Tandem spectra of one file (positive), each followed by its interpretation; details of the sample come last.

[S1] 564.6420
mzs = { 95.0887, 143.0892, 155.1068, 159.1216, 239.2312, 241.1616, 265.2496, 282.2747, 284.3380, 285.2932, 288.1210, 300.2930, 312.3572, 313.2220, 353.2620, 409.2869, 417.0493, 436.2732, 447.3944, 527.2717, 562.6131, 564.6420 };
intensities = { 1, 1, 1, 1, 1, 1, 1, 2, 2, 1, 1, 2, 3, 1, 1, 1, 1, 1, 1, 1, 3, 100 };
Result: Ion formula probably C39H82N+. This scan alone may not settle the call. Retention time: 452 s.

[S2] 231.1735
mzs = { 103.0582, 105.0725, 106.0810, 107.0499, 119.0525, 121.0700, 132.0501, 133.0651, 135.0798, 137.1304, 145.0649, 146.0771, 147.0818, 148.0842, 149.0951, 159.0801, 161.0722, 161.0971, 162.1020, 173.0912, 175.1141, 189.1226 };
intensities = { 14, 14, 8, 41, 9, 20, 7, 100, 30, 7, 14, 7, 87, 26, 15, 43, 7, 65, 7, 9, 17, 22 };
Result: Ion formula probably C16H23O+. This scan alone may not settle the call. Retention time: 374 s.
Annotated peaks: 107.0499 = C7H7O+ loss of C9H16; 133.0651 = C9H9O+ loss of C7H14; 135.0798 = C9H11O+ loss of C7H12; 145.0649 = C10H9O+ loss of C6H14; 159.0801 = C11H11O+ loss of C5H12; 161.0971 = C11H13O+ loss of C5H10

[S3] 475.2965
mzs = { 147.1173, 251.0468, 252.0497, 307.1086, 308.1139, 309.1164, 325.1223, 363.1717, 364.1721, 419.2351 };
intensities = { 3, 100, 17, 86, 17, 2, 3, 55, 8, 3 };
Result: Likely formula C28H43O4P ([M+H]+, ion C28H44O4P+). Retention time: 422 s.
Candidates for C28H43O4P [M+H]+, with the chance of each: bis(2,4-ditert-butylphenyl) hydrogen phosphate, CC(C)(C)c1ccc(OP(=O)(O)Oc2ccc(C(C)(C)C)cc2C(C)(C)C)c(C(C)(C)C)c1, p=30%; bis(2,6-ditert-butylphenyl) hydrogen phosphate, CC(C)(C)c1cccc(C(C)(C)C)c1OP(=O)(O)Oc1c(C(C)(C)C)cccc1C(C)(C)C, p=7%; CC(C)(C)CC(C)(C)c1ccc(OP(=O)(O)Oc2ccc(C(C)(C)CC(C)(C)C)cc2)cc1, p=4%; bis(3,5-ditert-butylphenyl) hydrogen phosphate, CC(C)(C)c1cc(OP(=O)(O)Oc2cc(C(C)(C)C)cc(C(C)(C)C)c2)cc(C(C)(C)C)c1, p=3%; other, p=56%
Annotated peaks: 251.0468 = C12H12O4P+; 307.1086 = C16H20O4P+ loss of C12H24; 363.1717 = C20H28O4P+ loss of C8H16

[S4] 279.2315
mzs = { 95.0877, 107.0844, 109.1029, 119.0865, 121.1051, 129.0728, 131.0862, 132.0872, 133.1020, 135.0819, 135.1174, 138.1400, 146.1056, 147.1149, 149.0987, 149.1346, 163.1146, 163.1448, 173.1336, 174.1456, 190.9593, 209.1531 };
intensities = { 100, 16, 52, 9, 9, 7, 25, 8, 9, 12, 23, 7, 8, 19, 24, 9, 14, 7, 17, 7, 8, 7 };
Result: The ion is C18H31O2+. This scan alone may not settle the call. Much of the strong signal is not assigned to this ion. Retention time: 362 s.

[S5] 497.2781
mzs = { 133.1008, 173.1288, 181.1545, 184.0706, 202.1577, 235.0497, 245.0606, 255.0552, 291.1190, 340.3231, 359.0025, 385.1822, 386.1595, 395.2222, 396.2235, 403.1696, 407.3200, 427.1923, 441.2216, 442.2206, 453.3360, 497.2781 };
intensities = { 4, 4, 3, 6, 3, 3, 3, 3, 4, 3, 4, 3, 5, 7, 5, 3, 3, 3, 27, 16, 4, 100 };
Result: The ion is C28H43NaO4P+. Another ion of the same compound would help confirm this. Retention time: 424 s.

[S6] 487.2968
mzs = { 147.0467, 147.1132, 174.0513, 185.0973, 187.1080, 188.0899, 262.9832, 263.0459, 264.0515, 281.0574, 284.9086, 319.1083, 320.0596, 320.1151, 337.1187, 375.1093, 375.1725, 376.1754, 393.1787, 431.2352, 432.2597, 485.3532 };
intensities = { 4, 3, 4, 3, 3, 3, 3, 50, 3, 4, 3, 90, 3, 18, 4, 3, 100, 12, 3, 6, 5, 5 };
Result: Tentatively CC(C)(C)c1cc2c(c(C(C)(C)C)c1)OP(=O)(O)Oc1c(cc(C(C)(C)C)cc1C(C)(C)C)C2 (C29H43O4P, [M+H]+). Retention time: 407 s.
Candidates for C29H43O4P [M+H]+, with the chance of each: CC(C)(C)c1cc2c(c(C(C)(C)C)c1)OP(=O)(O)Oc1c(cc(C(C)(C)C)cc1C(C)(C)C)C2, p=56%; other, p=44%
Annotated peaks: 263.0459 = C13H12O4P+; 319.1083 = C17H20O4P+ loss of C12H24; 375.1725 = C21H28O4P+ loss of C8H16; 431.2352 = C25H36O4P+ loss of C4H8

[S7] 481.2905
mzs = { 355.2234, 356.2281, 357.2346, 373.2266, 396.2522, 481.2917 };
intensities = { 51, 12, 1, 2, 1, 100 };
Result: Likely formula C28H42O5 ([M+Na]+, ion C28H42NaO5+). Retention time: 436 s.
Candidates for C28H42O5 [M+Na]+, with the chance of each: Chaxine B, CC(C)C(C)C=CC(C)C1CCC2C(=CC(=O)OC3(C)CCC(O)CC3=O)C(=O)CCC21C, p=30%; CC(C)C(C)C=CC(C)C1CCC2C(=CC(=O)OC3CCC(C)(O)C(=O)C3)C(=O)CCC21C, p=5%; other, p=65%
Annotated peaks: 355.2234 = C21H32NaO3+ loss of C7H10O2; 481.2917 = C28H42NaO5+ precursor

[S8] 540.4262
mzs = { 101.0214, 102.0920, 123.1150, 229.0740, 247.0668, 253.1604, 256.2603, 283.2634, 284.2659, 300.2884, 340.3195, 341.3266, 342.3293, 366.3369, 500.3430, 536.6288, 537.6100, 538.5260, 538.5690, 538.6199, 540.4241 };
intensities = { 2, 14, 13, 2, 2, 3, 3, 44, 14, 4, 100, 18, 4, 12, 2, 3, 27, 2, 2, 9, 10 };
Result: Ion formula probably C31H58NO6+. This scan alone may not settle the call. Retention time: 409 s.

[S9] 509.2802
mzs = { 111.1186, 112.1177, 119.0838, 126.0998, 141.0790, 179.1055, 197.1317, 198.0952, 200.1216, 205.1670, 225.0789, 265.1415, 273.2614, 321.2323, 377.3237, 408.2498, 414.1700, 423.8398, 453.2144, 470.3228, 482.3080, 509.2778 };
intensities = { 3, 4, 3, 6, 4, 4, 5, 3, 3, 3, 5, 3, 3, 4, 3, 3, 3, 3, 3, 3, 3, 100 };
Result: Ion formula probably C29H43NaO4P+. Another ion of the same compound would help confirm this. Retention time: 409 s.

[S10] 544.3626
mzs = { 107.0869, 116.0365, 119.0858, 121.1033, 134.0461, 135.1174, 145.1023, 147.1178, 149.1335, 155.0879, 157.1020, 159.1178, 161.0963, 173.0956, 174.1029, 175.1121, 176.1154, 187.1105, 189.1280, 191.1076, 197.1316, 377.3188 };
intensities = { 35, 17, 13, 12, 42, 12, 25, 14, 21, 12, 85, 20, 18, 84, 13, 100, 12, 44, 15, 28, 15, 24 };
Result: Ion formula probably C32H50NO6+. Retention time: 399 s.
Annotated peaks: 119.0858 = C9H11+; 135.1174 = C10H15+; 145.1023 = C11H13+; 147.1178 = C11H15+; 149.1335 = C11H17+; 157.1020 = C12H13+; 159.1178 = C12H15+; 161.0963 = C11H13O+; 173.0956 = C12H13O+; 175.1121 = C12H15O+; 189.1280 = C13H17O+; 191.1076 = C12H15O2+; 377.3188 = C28H41+ loss of C4H9NO6

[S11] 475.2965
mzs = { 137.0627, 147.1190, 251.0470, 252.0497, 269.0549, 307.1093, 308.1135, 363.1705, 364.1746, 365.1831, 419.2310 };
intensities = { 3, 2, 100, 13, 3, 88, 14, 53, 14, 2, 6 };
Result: Tentatively bis(2,4-ditert-butylphenyl) hydrogen phosphate, CC(C)(C)c1ccc(OP(=O)(O)Oc2ccc(C(C)(C)C)cc2C(C)(C)C)c(C(C)(C)C)c1 (C28H43O4P, [M+H]+). This scan alone may not settle the call. Retention time: 425 s.
Candidates for C28H43O4P [M+H]+, with the chance of each: bis(2,4-ditert-butylphenyl) hydrogen phosphate, CC(C)(C)c1ccc(OP(=O)(O)Oc2ccc(C(C)(C)C)cc2C(C)(C)C)c(C(C)(C)C)c1, p=63%; other, p=37%
Annotated peaks: 251.0470 = C12H12O4P+; 307.1093 = C16H20O4P+ loss of C12H24

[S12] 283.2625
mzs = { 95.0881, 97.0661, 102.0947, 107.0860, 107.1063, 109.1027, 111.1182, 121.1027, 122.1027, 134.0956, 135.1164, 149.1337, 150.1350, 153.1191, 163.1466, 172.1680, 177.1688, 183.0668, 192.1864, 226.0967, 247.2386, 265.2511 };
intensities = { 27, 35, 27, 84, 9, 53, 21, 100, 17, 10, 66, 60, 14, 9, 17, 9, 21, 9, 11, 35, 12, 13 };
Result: The ion is C18H35O2+. Retention time: 469 s.

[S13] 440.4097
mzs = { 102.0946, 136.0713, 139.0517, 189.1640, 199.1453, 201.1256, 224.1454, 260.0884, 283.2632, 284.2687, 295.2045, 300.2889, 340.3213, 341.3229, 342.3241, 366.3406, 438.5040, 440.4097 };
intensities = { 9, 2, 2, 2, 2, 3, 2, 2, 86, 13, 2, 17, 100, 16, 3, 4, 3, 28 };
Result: Likely formula C27H53NO3 ([M+H]+, ion C27H54NO3+). This scan alone may not settle the call. Retention time: 401 s.
Candidates for C27H53NO3 [M+H]+, with the chance of each: CCCCCCCCCCCCCCCC(=O)OCCN1C(C)(C)CC(O)CC1(C)C (in silico), p=18%; other, p=82%
Annotated peaks: 283.2632 = C18H35O2+ loss of C9H19NO; 300.2889 = C18H38NO2+ loss of C9H16O; 340.3213 = C21H42NO2+ loss of C6H12O; 440.4097 = C27H54NO3+ precursor

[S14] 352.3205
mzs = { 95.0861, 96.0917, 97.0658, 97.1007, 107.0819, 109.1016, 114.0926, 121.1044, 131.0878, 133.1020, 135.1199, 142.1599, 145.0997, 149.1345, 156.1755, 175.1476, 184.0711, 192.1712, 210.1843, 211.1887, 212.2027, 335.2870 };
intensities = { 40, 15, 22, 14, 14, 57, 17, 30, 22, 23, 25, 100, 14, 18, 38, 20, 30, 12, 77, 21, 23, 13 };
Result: Ion formula probably C22H42NO2+. This scan alone may not settle the call. Retention time: 420 s.

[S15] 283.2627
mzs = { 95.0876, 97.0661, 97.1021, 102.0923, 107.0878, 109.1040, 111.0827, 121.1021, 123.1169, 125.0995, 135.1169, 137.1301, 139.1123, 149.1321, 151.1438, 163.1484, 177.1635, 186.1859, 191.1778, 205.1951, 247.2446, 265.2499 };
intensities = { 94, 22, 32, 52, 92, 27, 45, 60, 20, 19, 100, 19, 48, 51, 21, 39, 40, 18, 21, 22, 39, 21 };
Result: Likely the lipid FA 18:1 (C18H34O2, [M+H]+). Much of the strong signal is not assigned to this ion. Retention time: 467 s.

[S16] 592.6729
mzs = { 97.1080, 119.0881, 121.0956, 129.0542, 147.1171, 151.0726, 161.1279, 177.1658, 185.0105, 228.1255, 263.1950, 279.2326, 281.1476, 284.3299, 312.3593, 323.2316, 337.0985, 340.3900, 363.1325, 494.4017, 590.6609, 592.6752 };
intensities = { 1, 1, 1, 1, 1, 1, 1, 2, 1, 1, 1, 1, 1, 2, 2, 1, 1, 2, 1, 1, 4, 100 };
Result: The ion is C41H86N+. This scan alone may not settle the call. Retention time: 449 s.

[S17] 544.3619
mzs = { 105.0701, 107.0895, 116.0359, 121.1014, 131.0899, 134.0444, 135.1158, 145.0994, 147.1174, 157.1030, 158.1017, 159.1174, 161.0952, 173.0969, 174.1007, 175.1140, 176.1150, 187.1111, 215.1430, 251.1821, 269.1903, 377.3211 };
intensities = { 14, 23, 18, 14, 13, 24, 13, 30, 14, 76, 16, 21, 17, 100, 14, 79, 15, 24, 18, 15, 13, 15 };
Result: Low-mass fragments fit 159.1174 C12H15+, 147.1174 C11H15+, 121.1014 C9H13+, 105.0701 C8H9+. No formula scored well. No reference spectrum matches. Retention time: 401 s.

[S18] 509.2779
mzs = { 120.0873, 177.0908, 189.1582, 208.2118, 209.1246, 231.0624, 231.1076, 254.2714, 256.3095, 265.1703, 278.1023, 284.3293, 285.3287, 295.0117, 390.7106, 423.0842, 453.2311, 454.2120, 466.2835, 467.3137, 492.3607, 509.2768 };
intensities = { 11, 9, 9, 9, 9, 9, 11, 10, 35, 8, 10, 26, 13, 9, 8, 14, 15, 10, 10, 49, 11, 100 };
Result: Ion formula probably C29H43NaO4P+. Another ion of the same compound would help confirm this. Retention time: 412 s.

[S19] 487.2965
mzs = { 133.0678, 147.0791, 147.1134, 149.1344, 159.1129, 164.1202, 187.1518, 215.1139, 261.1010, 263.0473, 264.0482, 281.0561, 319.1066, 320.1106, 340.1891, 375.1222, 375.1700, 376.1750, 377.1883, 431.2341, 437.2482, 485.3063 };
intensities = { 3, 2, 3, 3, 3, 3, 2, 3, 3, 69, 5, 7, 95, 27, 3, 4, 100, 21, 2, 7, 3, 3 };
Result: The ion is C29H44O4P+. This scan alone may not settle the call. Retention time: 410 s.

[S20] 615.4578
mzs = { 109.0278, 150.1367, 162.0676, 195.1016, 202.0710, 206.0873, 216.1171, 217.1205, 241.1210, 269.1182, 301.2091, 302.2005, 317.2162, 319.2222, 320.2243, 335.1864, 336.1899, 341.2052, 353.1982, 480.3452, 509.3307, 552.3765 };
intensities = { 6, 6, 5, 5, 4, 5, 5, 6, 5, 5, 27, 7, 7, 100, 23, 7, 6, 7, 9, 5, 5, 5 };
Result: The ion is C36H64NaO6+. This scan alone may not settle the call. Retention time: 365 s.

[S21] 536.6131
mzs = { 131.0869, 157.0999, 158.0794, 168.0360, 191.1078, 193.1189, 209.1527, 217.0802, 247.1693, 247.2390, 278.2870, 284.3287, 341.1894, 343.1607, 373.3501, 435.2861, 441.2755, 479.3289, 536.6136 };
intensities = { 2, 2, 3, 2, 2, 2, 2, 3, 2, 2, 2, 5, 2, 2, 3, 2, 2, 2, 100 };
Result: Ion formula probably C37H78N+. This scan alone may not settle the call. Retention time: 403 s.

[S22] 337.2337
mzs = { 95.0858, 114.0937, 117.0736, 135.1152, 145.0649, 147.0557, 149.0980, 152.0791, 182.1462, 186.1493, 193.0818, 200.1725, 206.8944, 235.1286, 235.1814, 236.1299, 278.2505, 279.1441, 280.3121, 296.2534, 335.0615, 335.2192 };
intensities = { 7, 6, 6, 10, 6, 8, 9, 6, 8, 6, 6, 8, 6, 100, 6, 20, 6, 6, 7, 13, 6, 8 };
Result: Ion formula probably C18H34NaO4+. This scan alone may not settle the call. Retention time: 384 s.

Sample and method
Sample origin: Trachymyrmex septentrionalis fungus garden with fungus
Acquired on: maXis
Run details: extract: dichloromethane-methanol 2:1; material: fungus garden; strain: JKS1884; method: C18 reverse phase, ESI positive, maXis Q-TOF
Study: 3D Trachymyrmex septentrionalis fungus garden colonized with JKS1884 - deconstruction
